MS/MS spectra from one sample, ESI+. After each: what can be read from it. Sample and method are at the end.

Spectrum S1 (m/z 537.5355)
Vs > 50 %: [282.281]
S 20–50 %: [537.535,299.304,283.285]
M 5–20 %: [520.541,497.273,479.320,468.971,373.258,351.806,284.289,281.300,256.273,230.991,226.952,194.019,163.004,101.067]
Ion formula probably C34H69N2O2+. tR 628 s.

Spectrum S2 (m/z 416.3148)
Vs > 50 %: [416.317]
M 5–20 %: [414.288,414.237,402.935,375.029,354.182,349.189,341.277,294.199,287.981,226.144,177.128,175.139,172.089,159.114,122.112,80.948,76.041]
Ion formula probably C26H42NO3+. tR 624 s.

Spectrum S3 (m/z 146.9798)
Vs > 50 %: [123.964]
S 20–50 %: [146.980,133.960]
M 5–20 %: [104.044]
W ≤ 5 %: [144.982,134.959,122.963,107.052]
Reads as inorganic or metal-containing ion. tR 604 s.

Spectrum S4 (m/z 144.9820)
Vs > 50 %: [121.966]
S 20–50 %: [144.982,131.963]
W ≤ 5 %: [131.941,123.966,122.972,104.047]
Reads as inorganic or metal-containing ion. tR 615 s.

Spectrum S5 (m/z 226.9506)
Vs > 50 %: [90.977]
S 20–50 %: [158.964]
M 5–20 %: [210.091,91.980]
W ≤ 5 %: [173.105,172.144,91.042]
Likely salt cluster ion: C3HO4F3Na3+. This scan alone may not settle the call. tR 627 s.

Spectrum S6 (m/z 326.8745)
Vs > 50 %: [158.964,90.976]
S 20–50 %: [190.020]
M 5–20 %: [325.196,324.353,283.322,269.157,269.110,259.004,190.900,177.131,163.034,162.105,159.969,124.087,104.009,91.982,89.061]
Reads as inorganic or metal-containing ion. This scan alone may not settle the call. tR 602 s.

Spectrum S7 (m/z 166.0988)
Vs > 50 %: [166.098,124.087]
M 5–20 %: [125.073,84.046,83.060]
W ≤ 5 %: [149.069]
Precursor loses C2H2O to 124.087. Assigned ions: 124.087 C6H10N3+, 83.060 C4H7N2+. Ion C8H12N3O+, likely [M+H]+ of C8H11N3O; structure open. tR 598 s.
Possible structures for C8H11N3O [M+H]+ (probability): N-(2,4-diaminophenyl)acetamide, CC(=O)Nc1ccc(N)cc1N, p=0.06; CC(=O)Nc1ccc(C)c(N)n1 (in silico), p=0.05; CC(=O)Nc1nc(N)ccc1C (in silico), p=0.04; CC(=O)Nc1cc(C)cc(N)n1 (in silico), p=0.04; something else, p=0.81

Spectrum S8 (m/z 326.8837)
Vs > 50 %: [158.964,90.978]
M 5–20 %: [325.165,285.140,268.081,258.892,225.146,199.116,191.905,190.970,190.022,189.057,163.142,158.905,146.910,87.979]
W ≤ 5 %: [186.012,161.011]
Reads as inorganic or metal-containing ion. tR 611 s.

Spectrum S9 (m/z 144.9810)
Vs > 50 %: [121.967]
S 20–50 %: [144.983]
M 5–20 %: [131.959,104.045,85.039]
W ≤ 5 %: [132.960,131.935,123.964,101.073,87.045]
Ion formula probably C2H7ClO3P+. This scan alone may not settle the call. Much of the strong signal is not assigned to this ion. tR 586 s.

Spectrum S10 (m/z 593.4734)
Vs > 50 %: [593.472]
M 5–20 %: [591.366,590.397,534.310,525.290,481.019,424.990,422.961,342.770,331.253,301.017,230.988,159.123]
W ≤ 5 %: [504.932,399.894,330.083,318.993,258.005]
Ion formula probably C36H65O6+. This scan alone may not settle the call. tR 616 s.

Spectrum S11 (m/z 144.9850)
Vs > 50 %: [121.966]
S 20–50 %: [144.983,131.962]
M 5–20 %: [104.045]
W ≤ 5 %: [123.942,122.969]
Reads as inorganic or metal-containing ion. This scan alone may not settle the call. tR 628 s.

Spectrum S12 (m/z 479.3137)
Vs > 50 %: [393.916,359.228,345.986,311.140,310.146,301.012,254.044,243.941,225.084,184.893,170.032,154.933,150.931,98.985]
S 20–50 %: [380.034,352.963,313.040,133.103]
Ion formula probably C24H48O7P+. This scan alone may not settle the call. tR 588 s.

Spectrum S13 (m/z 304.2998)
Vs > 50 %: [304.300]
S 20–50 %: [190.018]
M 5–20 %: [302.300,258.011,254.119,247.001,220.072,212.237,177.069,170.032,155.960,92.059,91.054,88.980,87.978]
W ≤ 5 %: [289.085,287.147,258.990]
Fragments: 212.237 C14H30N+, 91.054 C7H7+. Ion formula probably C21H38N+. tR 609 s.

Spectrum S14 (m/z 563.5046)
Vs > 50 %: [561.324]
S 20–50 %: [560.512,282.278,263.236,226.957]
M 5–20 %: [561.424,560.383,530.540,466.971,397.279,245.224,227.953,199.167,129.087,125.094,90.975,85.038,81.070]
Assigned ions: 263.236 C18H31O+, 81.070 C6H9+. Ion formula probably C36H67O4+. Much of the strong signal is not assigned to this ion. tR 618 s.

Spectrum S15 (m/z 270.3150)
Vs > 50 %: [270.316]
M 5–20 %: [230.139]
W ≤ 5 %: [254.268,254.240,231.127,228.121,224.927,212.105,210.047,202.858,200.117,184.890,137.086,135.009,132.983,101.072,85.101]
Ion formula probably C18H40N+. tR 589 s.

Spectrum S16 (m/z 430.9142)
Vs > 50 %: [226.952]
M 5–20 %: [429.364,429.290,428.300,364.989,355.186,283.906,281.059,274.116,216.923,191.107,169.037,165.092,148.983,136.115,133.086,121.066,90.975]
Reads as inorganic or metal-containing ion. This scan alone may not settle the call. tR 604 s.

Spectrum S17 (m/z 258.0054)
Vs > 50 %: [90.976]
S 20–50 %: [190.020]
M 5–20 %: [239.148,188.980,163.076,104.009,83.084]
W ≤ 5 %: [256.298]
Reads as inorganic or metal-containing ion. This scan alone may not settle the call. tR 617 s.

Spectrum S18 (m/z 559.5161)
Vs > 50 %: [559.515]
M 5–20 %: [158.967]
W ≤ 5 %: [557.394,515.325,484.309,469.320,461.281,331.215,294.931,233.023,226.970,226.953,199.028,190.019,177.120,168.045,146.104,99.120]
Ion formula probably C34H68N2NaO2+. Another ion of the same compound would help confirm this. tR 627 s.

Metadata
Sample origin: Homo sapiens
Instrument: maXis impact HD
Study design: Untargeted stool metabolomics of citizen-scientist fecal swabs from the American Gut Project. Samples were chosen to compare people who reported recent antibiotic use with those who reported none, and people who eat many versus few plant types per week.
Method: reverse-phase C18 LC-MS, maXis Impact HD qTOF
Material: stool (fecal swab)
Extract: 90% ethanol-water
Study: American Gut Phase 1 - Metabolomics
